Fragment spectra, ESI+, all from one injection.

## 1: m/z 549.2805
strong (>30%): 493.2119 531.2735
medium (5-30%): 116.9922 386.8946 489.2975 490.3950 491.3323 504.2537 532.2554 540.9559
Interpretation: Best ion formula, uncertain: C33H41O7+. Eluted at 961 s.

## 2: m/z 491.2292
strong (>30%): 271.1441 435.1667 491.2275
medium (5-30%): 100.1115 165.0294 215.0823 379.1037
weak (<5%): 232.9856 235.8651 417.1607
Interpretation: Losses from the precursor: C4H8 to 435.1667. Small ions: 100.1115 C6H14N+. No confident formula. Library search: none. Eluted at 1026 s.

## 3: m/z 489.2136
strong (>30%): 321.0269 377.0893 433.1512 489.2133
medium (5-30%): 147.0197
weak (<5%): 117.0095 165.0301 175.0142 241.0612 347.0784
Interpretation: Losses from the precursor: C4H8 to 433.1512. Tentative formulas, best first: C28H35NaO4P+ 0.10. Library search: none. Eluted at 1054 s.

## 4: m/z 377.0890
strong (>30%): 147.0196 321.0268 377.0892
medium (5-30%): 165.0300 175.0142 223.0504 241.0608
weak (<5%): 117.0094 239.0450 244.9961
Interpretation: Reads as metal adduct ion. Estimated probability 0.66. Eluted at 1065 s.

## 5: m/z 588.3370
strong (>30%): 152.0056 [C3H3N3NaO3+] 370.1715 [C18H25N3NaO4+] 588.3368 [precursor]
medium (5-30%): 219.1728 [C15H23O+] 241.1546 [C15H22NaO+]
weak (<5%): 100.1117 545.3309
Interpretation: [M+Na]+ of C33H47N3O5; best candidate, uncertain: CC(C)(C)c1cc(Cn2c(=O)[nH]c(=O)n(Cc3cc(C(C)(C)C)c(O)c(C(C)(C)C)c3)c2=O)cc(C(C)(C)C)c1O. Estimated probability 0.64. Eluted at 1171 s.
Structure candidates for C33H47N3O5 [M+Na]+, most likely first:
- CC(C)(C)c1cc(Cn2c(=O)[nH]c(=O)n(Cc3cc(C(C)(C)C)c(O)c(C(C)(C)C)c3)c2=O)cc(C(C)(C)C)c1O: 64%
- not listed: 36%

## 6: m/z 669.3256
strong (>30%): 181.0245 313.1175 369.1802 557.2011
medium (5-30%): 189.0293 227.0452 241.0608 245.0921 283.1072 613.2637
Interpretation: Losses from the precursor: C4H8 to 613.2637. Tentative formulas, best first: C41H46N2NaO5+ 0.33. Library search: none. Eluted at 1261 s.

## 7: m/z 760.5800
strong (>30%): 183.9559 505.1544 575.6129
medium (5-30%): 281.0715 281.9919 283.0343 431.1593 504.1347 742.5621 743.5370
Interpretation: The ion is C42H83NO8P+. Eluted at 1269 s.

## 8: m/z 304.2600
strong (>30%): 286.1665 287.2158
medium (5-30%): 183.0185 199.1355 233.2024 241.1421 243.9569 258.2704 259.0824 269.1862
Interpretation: Best ion formula, uncertain: C18H35NNaO+. This ion alone may not settle the call. Much of the strong signal is not assigned to this ion. Eluted at 1323 s.

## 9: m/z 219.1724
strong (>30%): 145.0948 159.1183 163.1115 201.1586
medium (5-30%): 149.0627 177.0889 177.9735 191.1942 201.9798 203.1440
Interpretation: Losses from the precursor: C4H8 to 163.1115. Small ions: 163.1115 C11H15O+. No confident formula. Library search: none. Eluted at 1355 s.

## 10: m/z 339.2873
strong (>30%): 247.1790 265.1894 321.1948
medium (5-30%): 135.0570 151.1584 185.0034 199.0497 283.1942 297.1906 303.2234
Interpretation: The ion is C21H39O3+. A better scan would help confirm this. Much of the strong signal is not assigned to this ion. Eluted at 1381 s.

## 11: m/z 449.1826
strong (>30%): 117.0094 147.0196 [C5H8O3P+] 243.0166 [C6H13O6P2+]
medium (5-30%): 149.0354 [C5H10O3P+] 165.0301 [C5H10O4P+] 179.0454 [C6H12O4P+] 197.0558 213.0062 [C5H11O5P2+] 361.0944 [C15H23O6P2+] 417.1567 [C19H31O6P2+]
Interpretation: Best ion formula, uncertain: C20H35O7P2+. Estimated probability 0.58. Eluted at 1384 s.

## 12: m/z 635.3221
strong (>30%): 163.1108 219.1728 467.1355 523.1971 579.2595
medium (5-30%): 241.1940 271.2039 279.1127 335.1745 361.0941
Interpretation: Losses from the precursor: C4H8 to 579.2595. Small ions: 163.1108 C11H15O+. Tentative formulas, best first: C34H53O7P2+ 0.20. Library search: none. Eluted at 1506 s.

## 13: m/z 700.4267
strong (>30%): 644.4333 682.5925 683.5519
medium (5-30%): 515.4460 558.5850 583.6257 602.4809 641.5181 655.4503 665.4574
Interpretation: Best ion formula, uncertain: C42H58N3O6+. This ion alone may not settle the call. Much of the strong signal is not assigned to this ion. Eluted at 1529 s.

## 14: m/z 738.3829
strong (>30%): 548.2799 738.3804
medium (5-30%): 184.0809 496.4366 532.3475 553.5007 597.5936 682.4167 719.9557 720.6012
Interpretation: Best ion formula, uncertain: C42H57KN3O6+. This ion alone may not settle the call. Eluted at 1542 s.

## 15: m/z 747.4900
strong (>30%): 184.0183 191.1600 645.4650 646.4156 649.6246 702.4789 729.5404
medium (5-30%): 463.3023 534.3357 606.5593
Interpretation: Best ion formula, uncertain: C41H73NaO8P+. A better scan would help confirm this. Eluted at 1543 s.

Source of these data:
Organism or sample type: Mus musculus
MS platform: LTQ Orbitrap Velos
Method: lipidomics LC-MS/MS positive mode, LTQ Orbitrap Velos
Treatment: mock infection (PBS)
Material: lung
Time: 2 days
Title: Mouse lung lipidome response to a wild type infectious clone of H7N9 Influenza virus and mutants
Tags: omics, lipidomics, H7N9
